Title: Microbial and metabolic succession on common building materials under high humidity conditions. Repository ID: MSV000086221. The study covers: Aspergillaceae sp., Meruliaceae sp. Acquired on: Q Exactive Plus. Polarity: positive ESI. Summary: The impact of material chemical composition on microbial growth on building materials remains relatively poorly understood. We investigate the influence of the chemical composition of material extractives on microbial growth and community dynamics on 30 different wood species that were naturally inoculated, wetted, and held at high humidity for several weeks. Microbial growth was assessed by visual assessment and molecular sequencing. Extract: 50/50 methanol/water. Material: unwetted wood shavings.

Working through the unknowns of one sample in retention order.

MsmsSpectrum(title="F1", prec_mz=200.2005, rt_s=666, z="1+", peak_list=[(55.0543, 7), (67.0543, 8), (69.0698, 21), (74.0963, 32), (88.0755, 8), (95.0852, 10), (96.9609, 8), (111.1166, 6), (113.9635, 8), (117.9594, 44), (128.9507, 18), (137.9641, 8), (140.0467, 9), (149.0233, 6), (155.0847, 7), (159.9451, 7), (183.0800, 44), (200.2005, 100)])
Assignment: Assigned ions: 74.0963 C4H12N+, 69.0698 C5H9+. C12H26NO+; most likely C12H25NO as [M+H]+. No structure assigned.

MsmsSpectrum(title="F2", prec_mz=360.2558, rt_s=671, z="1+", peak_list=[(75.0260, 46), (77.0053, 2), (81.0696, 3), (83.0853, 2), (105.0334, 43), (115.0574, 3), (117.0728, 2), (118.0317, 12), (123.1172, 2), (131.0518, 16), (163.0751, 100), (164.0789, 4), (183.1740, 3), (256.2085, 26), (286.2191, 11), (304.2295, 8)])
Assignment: Candidate ion formulas, none certain: C19H38NO3S+, score 0.69. If right, neutral C19H37NO3S, [M+H]+.

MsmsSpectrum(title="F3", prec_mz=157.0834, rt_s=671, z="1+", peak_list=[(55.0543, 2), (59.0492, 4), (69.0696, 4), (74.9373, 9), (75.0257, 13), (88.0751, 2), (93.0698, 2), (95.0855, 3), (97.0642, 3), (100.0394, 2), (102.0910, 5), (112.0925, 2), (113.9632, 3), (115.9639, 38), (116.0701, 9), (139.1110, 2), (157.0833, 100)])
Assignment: The ion is C6H14NaO3+. Another ion of the same compound would help confirm this.
